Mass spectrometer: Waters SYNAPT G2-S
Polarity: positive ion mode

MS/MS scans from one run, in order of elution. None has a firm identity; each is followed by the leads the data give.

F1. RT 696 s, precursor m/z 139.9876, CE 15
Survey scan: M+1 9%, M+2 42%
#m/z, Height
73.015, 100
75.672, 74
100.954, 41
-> Likely inorganic or metal-containing ion. This scan alone may not settle the call. Estimated probability 0.78.

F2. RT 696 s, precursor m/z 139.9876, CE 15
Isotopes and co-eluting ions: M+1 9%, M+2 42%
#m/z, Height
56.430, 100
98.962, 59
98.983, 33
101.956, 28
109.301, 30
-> Likely inorganic or metal-containing ion. This scan alone may not settle the call. Estimated probability 0.78.

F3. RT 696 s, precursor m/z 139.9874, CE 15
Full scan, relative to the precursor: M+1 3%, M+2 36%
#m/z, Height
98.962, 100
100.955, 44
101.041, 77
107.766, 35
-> Likely inorganic or metal-containing ion. This scan alone may not settle the call. Estimated probability 0.78.

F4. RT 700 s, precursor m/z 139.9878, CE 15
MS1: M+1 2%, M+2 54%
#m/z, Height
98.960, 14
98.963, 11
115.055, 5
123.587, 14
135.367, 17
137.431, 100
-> Likely inorganic or metal-containing ion. This scan alone may not settle the call. Estimated probability 0.73.

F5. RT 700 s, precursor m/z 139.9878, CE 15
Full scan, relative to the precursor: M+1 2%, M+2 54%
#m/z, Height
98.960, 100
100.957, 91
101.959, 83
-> Likely inorganic or metal-containing ion. This scan alone may not settle the call. Estimated probability 0.77.

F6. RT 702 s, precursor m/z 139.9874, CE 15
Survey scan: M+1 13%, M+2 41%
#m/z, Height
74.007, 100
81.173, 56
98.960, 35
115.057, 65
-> Likely inorganic or metal-containing ion. This scan alone may not settle the call. Estimated probability 0.77.

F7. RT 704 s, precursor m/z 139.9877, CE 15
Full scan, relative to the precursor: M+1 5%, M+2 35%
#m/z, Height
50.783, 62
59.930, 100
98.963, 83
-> Likely inorganic or metal-containing ion. This scan alone may not settle the call. Estimated probability 0.78.

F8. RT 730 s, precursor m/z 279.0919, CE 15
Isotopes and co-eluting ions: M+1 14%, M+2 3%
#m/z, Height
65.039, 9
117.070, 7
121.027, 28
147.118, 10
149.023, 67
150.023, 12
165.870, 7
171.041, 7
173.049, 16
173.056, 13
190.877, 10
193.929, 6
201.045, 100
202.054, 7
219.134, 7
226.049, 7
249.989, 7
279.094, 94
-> Tentatively Triphenylphosphine oxide, O=P(c1ccccc1)(c1ccccc1)c1ccccc1 (C18H15OP, [M+H]+).

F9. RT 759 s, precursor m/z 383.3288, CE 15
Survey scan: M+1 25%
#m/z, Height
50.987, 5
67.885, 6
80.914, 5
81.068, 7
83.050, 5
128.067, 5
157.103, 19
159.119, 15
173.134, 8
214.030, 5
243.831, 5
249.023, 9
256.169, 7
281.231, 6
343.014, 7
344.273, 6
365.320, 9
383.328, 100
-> Composition C27H43O+; not identified further. This scan alone may not settle the call.

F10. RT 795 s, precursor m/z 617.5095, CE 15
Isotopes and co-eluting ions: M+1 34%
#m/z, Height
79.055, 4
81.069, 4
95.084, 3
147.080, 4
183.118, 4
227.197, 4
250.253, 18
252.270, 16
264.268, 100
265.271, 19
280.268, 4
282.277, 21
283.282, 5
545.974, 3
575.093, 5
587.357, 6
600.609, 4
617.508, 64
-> Formula candidates: C34H69N2O7+ (score 0.74, explains 67%). Assuming C34H69N2O7+: peaks explained: 282.277 C18H36NO+, 264.268 C18H34N+, 252.270 C17H34N+, 250.253 C17H32N+, 183.118 C14H15+, 79.055 C6H7+.

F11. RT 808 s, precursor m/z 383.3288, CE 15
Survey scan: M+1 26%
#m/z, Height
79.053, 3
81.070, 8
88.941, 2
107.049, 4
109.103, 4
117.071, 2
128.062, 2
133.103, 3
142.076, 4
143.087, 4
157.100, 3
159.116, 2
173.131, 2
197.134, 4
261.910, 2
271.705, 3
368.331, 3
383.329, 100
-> Composition C27H43O+; not identified further. This scan alone may not settle the call.

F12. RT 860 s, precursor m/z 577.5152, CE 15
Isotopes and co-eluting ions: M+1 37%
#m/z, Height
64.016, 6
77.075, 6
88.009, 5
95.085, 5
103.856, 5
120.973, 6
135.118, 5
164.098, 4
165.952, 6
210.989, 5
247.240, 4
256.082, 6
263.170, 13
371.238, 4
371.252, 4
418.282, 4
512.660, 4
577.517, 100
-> Composition C37H69O4+; not identified further. This scan alone may not settle the call.

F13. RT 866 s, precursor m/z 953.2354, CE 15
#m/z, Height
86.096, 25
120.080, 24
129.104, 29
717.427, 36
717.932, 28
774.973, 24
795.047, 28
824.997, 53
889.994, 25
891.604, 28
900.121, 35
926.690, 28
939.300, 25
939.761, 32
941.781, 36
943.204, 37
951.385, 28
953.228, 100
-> Likely multiply charged ion. This ion alone may not settle the call. Estimated probability 0.90. The spectrum may be mixed.

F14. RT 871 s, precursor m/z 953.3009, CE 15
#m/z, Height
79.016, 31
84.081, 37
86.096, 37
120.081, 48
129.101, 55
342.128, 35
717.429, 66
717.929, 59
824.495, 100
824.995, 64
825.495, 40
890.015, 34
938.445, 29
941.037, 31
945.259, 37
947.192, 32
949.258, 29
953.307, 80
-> Likely multiply charged ion. This ion alone may not settle the call. Estimated probability 0.90. The spectrum may be mixed.

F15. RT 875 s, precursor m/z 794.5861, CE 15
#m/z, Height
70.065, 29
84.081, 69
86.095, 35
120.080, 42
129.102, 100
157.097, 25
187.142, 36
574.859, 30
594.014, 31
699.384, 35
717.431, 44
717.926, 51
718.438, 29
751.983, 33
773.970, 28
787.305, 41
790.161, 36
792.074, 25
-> Unassigned. The spectrum may be mixed.

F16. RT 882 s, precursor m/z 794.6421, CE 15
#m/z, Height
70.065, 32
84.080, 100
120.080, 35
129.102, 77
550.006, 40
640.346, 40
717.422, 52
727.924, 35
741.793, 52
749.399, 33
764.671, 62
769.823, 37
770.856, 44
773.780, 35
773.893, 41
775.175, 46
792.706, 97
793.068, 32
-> No annotation. The spectrum may be mixed.

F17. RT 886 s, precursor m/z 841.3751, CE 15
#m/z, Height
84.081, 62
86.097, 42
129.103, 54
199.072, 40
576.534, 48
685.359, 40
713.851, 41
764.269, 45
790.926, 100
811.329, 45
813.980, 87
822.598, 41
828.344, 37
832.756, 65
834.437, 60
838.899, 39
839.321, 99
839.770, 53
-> Not annotated. The spectrum may be mixed.

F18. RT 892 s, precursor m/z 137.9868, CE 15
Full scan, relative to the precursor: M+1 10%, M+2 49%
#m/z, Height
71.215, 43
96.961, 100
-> Likely inorganic or metal-containing ion. This scan alone may not settle the call. Estimated probability 0.78.

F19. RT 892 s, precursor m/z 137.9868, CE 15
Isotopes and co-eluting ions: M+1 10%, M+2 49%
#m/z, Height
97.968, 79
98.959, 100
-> Likely inorganic or metal-containing ion. This scan alone may not settle the call. Estimated probability 0.78.

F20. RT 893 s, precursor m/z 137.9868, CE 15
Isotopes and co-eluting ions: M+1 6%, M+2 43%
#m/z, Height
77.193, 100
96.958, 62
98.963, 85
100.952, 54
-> Likely inorganic or metal-containing ion. This scan alone may not settle the call. Estimated probability 0.78.

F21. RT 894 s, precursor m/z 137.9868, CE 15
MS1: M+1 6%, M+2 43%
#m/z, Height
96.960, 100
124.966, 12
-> Likely inorganic or metal-containing ion. This scan alone may not settle the call. Estimated probability 0.78.

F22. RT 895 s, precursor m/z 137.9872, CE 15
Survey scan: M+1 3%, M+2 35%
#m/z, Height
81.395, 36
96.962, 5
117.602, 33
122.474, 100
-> Likely inorganic or metal-containing ion. This scan alone may not settle the call. Estimated probability 0.78.

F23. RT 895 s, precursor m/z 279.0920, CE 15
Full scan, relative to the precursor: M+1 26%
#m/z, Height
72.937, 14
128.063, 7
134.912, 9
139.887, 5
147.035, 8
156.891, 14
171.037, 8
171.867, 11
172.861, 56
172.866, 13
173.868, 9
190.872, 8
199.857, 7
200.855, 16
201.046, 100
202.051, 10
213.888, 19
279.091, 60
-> Tentatively Triphenylphosphine oxide, O=P(c1ccccc1)(c1ccccc1)c1ccccc1 (C18H15OP, [M+H]+).

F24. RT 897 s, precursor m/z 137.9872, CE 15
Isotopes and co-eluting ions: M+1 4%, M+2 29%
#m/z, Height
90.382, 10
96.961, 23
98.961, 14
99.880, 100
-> Likely inorganic or metal-containing ion. This scan alone may not settle the call. Estimated probability 0.78.

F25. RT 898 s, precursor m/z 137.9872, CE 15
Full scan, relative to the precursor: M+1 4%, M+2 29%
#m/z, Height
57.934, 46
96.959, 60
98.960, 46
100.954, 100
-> Likely inorganic or metal-containing ion. Estimated probability 0.80.

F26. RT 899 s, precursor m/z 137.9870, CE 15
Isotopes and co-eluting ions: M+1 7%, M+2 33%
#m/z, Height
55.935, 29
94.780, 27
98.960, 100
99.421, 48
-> Likely inorganic or metal-containing ion. This scan alone may not settle the call. Estimated probability 0.78.
